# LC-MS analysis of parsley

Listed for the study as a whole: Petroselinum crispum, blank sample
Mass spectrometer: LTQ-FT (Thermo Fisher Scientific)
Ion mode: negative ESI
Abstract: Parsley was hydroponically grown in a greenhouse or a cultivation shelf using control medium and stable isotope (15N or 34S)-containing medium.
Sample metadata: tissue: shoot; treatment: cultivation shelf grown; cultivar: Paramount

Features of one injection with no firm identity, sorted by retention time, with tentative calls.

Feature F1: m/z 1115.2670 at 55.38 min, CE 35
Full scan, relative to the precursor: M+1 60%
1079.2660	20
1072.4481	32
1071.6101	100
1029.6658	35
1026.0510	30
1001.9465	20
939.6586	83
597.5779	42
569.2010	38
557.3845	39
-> Ion formula probably C54H51O26-. Another ion of the same compound would help confirm this. Some main peaks are unassigned, so the spectrum may be mixed.

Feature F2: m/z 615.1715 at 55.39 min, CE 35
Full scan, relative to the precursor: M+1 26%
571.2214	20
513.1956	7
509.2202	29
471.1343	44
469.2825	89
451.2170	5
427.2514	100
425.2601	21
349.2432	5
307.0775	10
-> Composition C30H31O14-; not identified further. A better scan would help confirm this. Some main peaks are unassigned, so the spectrum may be mixed.

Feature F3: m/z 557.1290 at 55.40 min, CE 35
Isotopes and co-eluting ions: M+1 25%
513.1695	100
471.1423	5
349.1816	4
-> Ion formula probably C27H25O13-. A better scan would help confirm this. Some main peaks are unassigned, so the spectrum may be mixed.

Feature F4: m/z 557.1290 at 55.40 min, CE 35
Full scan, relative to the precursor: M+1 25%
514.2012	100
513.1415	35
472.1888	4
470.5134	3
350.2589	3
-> Ion formula probably C27H25O13-. A better scan would help confirm this. Some main peaks are unassigned, so the spectrum may be mixed.

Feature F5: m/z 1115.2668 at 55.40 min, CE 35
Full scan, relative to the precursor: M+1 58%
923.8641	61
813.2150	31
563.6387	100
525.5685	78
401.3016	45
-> Ion formula probably C54H51O26-. Another ion of the same compound would help confirm this. Some main peaks are unassigned, so the spectrum may be mixed.

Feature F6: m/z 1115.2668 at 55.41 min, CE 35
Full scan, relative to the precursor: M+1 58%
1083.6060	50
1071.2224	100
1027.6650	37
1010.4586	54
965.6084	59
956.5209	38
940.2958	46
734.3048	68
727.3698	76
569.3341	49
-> Ion formula probably C54H51O26-. Another ion of the same compound would help confirm this. Some main peaks are unassigned, so the spectrum may be mixed.

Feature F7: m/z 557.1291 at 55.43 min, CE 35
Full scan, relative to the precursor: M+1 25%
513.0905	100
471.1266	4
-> Ion formula probably C27H25O13-. A better scan would help confirm this. Some main peaks are unassigned, so the spectrum may be mixed.

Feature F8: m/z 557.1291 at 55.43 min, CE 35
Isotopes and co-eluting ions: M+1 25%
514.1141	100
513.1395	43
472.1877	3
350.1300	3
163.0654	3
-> Likely formula C27H26O13 ([M-H]-, ion C27H25O13-). A better scan would help confirm this. Confidence 0.70.
Assigned peaks: 514.1141: C25H22O12-• | 513.1395: C26H25O11- (loss of CO2)

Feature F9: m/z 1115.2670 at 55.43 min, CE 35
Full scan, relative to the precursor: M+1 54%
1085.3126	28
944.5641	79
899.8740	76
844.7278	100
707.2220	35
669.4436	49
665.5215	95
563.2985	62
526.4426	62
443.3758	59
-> Ion formula probably C54H51O26-. Another ion of the same compound would help confirm this. Some main peaks are unassigned, so the spectrum may be mixed.

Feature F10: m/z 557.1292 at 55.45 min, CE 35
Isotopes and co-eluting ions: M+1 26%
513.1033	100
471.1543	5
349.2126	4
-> Likely formula C27H26O13 ([M-H]-, ion C27H25O13-). A better scan would help confirm this. Confidence 0.70.
Assigned peaks: 513.1033: C25H21O12- (loss of C2H4O)

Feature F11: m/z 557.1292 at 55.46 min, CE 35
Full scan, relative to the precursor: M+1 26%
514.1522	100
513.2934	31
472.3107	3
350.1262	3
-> Ion formula probably C27H25O13-. A better scan would help confirm this. Some main peaks are unassigned, so the spectrum may be mixed.

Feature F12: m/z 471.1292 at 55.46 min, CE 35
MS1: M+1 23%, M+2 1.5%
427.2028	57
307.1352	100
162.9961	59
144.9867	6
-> Composition C24H23O10-; not identified further. A better scan would help confirm this. Some main peaks are unassigned, so the spectrum may be mixed.

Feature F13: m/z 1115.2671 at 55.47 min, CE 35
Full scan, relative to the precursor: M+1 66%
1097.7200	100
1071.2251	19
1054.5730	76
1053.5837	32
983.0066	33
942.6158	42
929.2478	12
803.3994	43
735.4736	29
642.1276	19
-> Ion formula probably C54H51O26-. Another ion of the same compound would help confirm this. Some main peaks are unassigned, so the spectrum may be mixed.

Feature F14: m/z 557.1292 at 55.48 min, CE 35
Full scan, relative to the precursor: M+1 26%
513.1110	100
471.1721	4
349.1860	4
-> Ion formula probably C27H25O13-. A better scan would help confirm this. Some main peaks are unassigned, so the spectrum may be mixed.

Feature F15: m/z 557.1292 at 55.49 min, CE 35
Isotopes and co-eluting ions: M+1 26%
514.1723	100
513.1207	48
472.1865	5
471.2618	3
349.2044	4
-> Ion formula probably C27H25O13-. A better scan would help confirm this. Some main peaks are unassigned, so the spectrum may be mixed.

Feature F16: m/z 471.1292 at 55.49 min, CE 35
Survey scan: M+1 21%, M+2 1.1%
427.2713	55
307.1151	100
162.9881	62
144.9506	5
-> Composition C24H23O10-; not identified further. A better scan would help confirm this.

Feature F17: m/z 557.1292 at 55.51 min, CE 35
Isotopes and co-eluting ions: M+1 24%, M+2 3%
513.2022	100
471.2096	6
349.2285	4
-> Ion formula probably C27H25O13-. A better scan would help confirm this. Some main peaks are unassigned, so the spectrum may be mixed.

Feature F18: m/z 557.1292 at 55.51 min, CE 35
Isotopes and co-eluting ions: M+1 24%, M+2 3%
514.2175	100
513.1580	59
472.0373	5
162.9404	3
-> Ion formula probably C27H25O13-. A better scan would help confirm this. Some main peaks are unassigned, so the spectrum may be mixed.

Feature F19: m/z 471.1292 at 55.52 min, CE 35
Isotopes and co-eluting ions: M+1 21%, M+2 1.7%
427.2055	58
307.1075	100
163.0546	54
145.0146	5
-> Composition C24H23O10-; not identified further. A better scan would help confirm this. Some main peaks are unassigned, so the spectrum may be mixed.

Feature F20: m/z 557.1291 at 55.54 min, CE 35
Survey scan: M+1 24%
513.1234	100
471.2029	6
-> Ion formula probably C27H25O13-. A better scan would help confirm this. Some main peaks are unassigned, so the spectrum may be mixed.

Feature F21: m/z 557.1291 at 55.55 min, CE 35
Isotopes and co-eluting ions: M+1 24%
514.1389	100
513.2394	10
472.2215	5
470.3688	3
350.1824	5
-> Ion formula probably C27H25O13-. A better scan would help confirm this. Some main peaks are unassigned, so the spectrum may be mixed.

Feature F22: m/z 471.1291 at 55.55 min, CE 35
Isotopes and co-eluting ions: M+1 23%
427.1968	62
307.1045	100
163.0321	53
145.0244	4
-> Composition C24H23O10-; not identified further. A better scan would help confirm this. Some main peaks are unassigned, so the spectrum may be mixed.

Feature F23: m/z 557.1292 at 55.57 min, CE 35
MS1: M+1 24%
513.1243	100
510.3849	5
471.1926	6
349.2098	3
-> Ion formula probably C27H25O13-. A better scan would help confirm this. Some main peaks are unassigned, so the spectrum may be mixed.

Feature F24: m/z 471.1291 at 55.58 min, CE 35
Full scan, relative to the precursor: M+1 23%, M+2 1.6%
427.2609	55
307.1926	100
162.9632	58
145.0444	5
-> Composition C24H23O10-; not identified further. A better scan would help confirm this. Some main peaks are unassigned, so the spectrum may be mixed.

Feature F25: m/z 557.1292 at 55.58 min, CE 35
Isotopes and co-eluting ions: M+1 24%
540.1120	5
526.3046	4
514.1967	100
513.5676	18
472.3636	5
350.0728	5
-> Ion formula probably C27H25O13-. A better scan would help confirm this. Some main peaks are unassigned, so the spectrum may be mixed.

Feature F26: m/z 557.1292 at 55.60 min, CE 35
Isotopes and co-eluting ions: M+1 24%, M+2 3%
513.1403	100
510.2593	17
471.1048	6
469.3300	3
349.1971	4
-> Likely formula C27H26O13 ([M-H]-, ion C27H25O13-). A better scan would help confirm this. Confidence 0.70.
Assigned peaks: 513.1403: C26H25O11- (loss of CO2)

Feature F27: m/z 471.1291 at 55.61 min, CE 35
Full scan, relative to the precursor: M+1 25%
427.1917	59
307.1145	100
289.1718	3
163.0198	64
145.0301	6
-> Composition C24H23O10-; not identified further. A better scan would help confirm this.

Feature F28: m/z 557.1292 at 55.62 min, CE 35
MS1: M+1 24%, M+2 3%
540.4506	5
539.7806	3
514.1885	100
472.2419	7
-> Ion formula probably C27H25O13-. A better scan would help confirm this. Some main peaks are unassigned, so the spectrum may be mixed.

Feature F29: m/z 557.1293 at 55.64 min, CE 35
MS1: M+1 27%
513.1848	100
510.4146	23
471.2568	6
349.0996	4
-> Ion formula probably C27H25O13-. A better scan would help confirm this. Some main peaks are unassigned, so the spectrum may be mixed.

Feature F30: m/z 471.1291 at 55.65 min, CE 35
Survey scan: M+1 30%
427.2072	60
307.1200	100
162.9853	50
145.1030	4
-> Composition C24H23O10-; not identified further. A better scan would help confirm this. Some main peaks are unassigned, so the spectrum may be mixed.

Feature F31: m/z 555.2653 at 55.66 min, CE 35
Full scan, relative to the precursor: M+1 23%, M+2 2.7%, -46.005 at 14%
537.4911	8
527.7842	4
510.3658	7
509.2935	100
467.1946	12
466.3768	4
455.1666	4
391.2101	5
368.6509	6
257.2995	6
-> Candidate ion formulas, none certain: C26H43N4O5S2- 0.17.

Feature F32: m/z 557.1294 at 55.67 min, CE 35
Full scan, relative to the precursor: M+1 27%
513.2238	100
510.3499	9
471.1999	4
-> Ion formula probably C27H25O13-. A better scan would help confirm this. Some main peaks are unassigned, so the spectrum may be mixed.

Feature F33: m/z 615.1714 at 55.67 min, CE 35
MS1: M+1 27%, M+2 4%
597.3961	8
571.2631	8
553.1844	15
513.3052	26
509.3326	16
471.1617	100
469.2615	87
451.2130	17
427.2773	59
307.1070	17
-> Composition C30H31O14-; not identified further. A better scan would help confirm this. Some main peaks are unassigned, so the spectrum may be mixed.

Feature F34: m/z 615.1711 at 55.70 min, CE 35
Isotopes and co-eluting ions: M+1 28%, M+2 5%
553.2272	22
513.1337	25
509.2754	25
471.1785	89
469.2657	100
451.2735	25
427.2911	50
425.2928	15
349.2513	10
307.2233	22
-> Composition C30H31O14-; not identified further. A better scan would help confirm this. Some main peaks are unassigned, so the spectrum may be mixed.
